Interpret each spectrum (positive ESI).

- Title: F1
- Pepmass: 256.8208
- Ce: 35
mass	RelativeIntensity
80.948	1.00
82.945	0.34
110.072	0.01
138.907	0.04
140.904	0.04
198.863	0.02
Reads as inorganic or metal-containing ion. Observed at 0.7 min.

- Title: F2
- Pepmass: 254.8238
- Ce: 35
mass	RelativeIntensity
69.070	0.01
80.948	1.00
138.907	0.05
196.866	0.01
Reads as salt cluster ion (Cl4Na5+). Observed at 0.7 min.

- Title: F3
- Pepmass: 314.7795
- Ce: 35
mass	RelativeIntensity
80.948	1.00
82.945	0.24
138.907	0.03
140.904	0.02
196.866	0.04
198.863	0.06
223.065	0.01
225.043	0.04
Reads as inorganic or metal-containing ion. Observed at 0.7 min.

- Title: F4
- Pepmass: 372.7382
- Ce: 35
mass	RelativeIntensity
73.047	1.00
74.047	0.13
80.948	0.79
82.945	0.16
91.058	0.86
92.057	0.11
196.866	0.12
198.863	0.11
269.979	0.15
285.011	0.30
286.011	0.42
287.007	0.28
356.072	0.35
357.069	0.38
Reads as inorganic or metal-containing ion. Observed at 0.7 min.

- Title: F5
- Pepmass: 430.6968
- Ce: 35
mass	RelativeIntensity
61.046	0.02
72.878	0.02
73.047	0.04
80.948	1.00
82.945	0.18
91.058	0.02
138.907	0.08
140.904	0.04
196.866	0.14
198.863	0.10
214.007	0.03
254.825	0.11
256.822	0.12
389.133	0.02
Reads as inorganic or metal-containing ion. Observed at 0.7 min.

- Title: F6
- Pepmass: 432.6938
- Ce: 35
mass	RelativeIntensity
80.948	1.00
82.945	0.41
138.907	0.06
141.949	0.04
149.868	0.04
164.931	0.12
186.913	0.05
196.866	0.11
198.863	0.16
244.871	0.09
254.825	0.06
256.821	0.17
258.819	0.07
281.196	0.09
Reads as inorganic or metal-containing ion. Observed at 0.7 min.

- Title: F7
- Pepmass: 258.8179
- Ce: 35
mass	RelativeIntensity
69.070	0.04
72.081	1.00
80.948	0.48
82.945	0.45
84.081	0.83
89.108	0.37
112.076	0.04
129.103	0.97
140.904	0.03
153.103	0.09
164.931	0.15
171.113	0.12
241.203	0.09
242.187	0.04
Reads as inorganic or metal-containing ion. A better scan would help confirm this. Observed at 0.7 min.

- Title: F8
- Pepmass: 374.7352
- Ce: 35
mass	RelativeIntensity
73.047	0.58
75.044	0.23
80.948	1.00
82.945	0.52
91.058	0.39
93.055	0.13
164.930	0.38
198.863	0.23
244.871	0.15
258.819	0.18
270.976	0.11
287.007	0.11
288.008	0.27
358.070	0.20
Reads as inorganic or metal-containing ion. A better scan would help confirm this. Observed at 0.7 min.

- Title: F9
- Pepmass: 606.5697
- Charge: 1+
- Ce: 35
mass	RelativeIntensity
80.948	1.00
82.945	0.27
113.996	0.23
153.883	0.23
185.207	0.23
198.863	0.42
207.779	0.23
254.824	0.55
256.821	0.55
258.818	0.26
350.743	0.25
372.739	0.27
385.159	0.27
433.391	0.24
Reads as inorganic or metal-containing ion. Observed at 0.7 min.

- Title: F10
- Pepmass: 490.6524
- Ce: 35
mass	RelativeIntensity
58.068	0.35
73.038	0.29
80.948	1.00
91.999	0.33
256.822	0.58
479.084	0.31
Reads as inorganic or metal-containing ion. A better scan would help confirm this. Observed at 0.7 min.

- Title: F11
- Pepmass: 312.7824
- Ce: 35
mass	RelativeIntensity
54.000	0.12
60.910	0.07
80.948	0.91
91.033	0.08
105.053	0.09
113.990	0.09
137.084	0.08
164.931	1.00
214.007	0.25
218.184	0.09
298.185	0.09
Reads as inorganic or metal-containing ion. A better scan would help confirm this. Observed at 0.7 min.

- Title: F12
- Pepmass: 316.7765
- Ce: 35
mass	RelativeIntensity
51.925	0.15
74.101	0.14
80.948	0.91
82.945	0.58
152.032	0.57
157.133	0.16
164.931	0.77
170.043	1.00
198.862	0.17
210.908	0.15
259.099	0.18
Reads as inorganic or metal-containing ion. A better scan would help confirm this. Observed at 0.7 min.

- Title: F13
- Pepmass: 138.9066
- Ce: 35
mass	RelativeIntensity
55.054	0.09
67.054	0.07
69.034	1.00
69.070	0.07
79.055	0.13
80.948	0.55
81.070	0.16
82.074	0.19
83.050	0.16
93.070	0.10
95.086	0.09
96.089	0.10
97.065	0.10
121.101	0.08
No confident match or formula. Observed at 0.7 min.

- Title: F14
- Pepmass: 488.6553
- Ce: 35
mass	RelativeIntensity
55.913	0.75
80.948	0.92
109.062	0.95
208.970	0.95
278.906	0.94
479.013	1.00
Reads as inorganic or metal-containing ion. Observed at 0.7 min.

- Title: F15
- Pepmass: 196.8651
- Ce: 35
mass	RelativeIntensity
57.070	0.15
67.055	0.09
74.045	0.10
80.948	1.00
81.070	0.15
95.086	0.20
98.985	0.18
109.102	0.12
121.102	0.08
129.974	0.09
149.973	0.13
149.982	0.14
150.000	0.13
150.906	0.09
Unassigned. Observed at 0.7 min.

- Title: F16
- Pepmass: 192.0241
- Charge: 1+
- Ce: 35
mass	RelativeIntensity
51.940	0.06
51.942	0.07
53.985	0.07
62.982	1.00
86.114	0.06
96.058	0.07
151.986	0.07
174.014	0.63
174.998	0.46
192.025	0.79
Losses from the precursor: NH3 to 174.998, H2O to 174.014, C5H7NO3 to 62.982. Observed at 0.7 min.

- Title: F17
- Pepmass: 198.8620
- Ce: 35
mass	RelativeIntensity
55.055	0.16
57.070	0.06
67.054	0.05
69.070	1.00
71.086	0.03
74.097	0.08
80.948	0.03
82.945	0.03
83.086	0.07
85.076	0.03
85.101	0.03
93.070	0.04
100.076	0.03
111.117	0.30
Unknown. The spectrum may be mixed. Observed at 0.7 min.

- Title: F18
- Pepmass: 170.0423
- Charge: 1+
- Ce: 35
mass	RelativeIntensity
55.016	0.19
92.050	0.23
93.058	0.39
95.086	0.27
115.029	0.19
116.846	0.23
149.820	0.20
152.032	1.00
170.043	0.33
Likely glutamic acid, NC(CCC(=O)O)C(=O)O (C5H9NO4, [M+Na]+). Observed at 0.7 min.

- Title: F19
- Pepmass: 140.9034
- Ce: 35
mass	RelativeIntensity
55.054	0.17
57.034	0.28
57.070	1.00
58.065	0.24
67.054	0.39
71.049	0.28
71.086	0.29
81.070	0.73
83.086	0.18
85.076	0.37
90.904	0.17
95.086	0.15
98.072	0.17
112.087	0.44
No annotation. The spectrum may be mixed. Observed at 0.7 min.

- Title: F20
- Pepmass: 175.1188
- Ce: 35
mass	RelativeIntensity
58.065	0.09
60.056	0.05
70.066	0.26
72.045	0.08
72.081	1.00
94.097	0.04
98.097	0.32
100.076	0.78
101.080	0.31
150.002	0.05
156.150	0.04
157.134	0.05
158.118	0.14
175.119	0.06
Likely formula C6H14N4O2 ([M+H]+, ion C6H15N4O2+). The spectrum may be mixed. Observed at 0.7 min.
Peak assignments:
58.065 C3H8N+
70.066 C4H8N+
72.045 C3H6NO+
72.081 C4H10N+
100.076 C5H10NO+ (loss of CH5N3O)
175.119 C6H15N4O2+ (precursor)
Chance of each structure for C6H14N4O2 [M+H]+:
Arginine, NC(N)=NCCCC(N)C(=O)O, p=0.13
other, p=0.87

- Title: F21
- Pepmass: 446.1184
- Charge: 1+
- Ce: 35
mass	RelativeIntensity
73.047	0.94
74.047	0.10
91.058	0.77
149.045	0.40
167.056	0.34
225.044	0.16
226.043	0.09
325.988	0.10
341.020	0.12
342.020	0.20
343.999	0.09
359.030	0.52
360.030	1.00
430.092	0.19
Reads as siloxane background ion. Observed at 0.8 min.

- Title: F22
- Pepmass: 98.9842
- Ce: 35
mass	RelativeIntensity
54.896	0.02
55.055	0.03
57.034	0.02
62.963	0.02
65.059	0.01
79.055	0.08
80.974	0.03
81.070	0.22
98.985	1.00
Ion formula probably H4O4P+. Possibly formed in the source. Observed at 0.8 min.

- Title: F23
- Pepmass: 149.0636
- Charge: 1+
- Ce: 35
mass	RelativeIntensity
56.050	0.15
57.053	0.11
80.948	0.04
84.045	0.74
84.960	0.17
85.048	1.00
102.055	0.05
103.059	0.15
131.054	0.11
The ion is C5H10NO4+. What was isolated is the M+1 isotope of that ion. Observed at 0.8 min.

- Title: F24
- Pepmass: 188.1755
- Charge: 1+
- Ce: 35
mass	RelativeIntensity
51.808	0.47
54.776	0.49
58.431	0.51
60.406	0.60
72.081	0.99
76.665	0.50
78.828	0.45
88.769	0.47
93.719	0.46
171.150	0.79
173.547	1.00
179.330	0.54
The ion is C9H22N3O+. A better scan would help confirm this. Much of the strong signal is not assigned to this ion. Observed at 0.8 min.

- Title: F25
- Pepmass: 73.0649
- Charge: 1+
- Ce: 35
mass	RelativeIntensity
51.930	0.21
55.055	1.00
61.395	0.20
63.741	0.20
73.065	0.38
Likely formula C4H8O ([M+H]+, ion C4H9O+). A better scan would help confirm this. Observed at 0.8 min.
Peak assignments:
55.055 C4H7+ (loss of H2O)
73.065 C4H9O+ (precursor)
Chance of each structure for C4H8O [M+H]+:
2-methylpropanal, CC(C)C=O, p=0.24
Butanone, CCC(C)=O, p=0.08
Cyclobutanol, OC1CCC1, p=0.06
Butanal, CCCC=O, p=0.06
Tetrahydrofuran, C1CCOC1, p=0.04
other, p=0.52

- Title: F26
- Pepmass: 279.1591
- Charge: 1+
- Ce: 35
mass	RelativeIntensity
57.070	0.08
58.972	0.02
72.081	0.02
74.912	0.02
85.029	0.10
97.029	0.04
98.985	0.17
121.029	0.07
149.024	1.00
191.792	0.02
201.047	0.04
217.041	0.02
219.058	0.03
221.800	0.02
Likely formula C16H22O4 ([M+H]+, ion C16H23O4+). Observed at 0.8 min.
Peak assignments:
57.070 C4H9+
85.029 C4H5O2+
121.029 C7H5O2+
149.024 C8H5O3+
Chance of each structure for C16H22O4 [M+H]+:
Dibutyl phthalate, CCCCOC(=O)c1ccccc1C(=O)OCCCC, p=0.30
Diisobutyl phthalate, CC(C)COC(=O)c1ccccc1C(=O)OCC(C)C, p=0.07
other, p=0.63

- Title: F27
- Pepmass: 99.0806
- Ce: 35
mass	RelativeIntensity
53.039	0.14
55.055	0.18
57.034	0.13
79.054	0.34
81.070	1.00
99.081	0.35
Likely formula C6H10O ([M+H]+, ion C6H11O+). The spectrum may be mixed. Observed at 0.8 min.
Peak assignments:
53.039 C4H5+ (loss of C2H6O)
55.055 C4H7+ (loss of C2H4O)
57.034 C3H5O+ (loss of C3H6)
81.070 C6H9+ (loss of H2O)
99.081 C6H11O+ (precursor)
Chance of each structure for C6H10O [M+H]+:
Cyclohexanone, O=C1CCCCC1, p=0.22
3-methylcyclopentanone, CC1CCC(=O)C1, p=0.08
4-hexen-3-one, CC=CC(=O)CC, p=0.07
other, p=0.63

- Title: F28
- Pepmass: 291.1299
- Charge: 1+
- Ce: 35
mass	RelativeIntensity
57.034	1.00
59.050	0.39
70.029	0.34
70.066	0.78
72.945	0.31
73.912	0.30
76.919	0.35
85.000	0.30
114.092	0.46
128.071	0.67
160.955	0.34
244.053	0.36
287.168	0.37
Tentatively Argininosuccinic acid, N=C(NCCCC(N)C(=O)O)NC(CC(=O)O)C(=O)O or a related isomer (C10H18N4O6, [M+H]+). A better scan would help confirm this. Observed at 0.8 min.
Peak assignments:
57.034 C3H5O+
59.050 C3H7O+
70.029 C3H4NO+
70.066 C4H8N+
114.092 C6H12NO+
128.071 C6H10NO2+
Chance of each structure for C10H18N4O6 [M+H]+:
Argininosuccinic acid, N=C(NCCCC(N)C(=O)O)NC(CC(=O)O)C(=O)O, p=0.37
other, p=0.63

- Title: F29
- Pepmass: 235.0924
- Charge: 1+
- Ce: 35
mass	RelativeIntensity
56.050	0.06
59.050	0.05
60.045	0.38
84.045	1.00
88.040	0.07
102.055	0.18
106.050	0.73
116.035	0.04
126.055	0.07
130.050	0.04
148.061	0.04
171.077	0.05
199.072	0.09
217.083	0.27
Tentatively H-glu-ser-oh, NC(CCC(=O)O)C(=O)NC(CO)C(=O)O or a related isomer (C8H14N2O6, [M+H]+). Observed at 0.8 min.
Peak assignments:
56.050 C3H6N+
59.050 C3H7O+
60.045 C2H6NO+
84.045 C4H6NO+
88.040 C3H6NO2+
102.055 C4H8NO2+
106.050 C3H8NO3+
126.055 C6H8NO2+
171.077 C7H11N2O3+ (loss of CH2O2 + H2O)
199.072 C8H11N2O4+ (loss of 2 H2O)
217.083 C8H13N2O5+ (loss of H2O)
Chance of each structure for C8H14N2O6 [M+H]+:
H-glu-ser-oh, NC(CCC(=O)O)C(=O)NC(CO)C(=O)O, p=0.70
NC(CCC(=O)NC(CO)C(=O)O)C(=O)O, p=0.03
other, p=0.27

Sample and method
Organism: Vibrio cholerae
Mass spectrometer: Thermo Fusion Orbitrap
This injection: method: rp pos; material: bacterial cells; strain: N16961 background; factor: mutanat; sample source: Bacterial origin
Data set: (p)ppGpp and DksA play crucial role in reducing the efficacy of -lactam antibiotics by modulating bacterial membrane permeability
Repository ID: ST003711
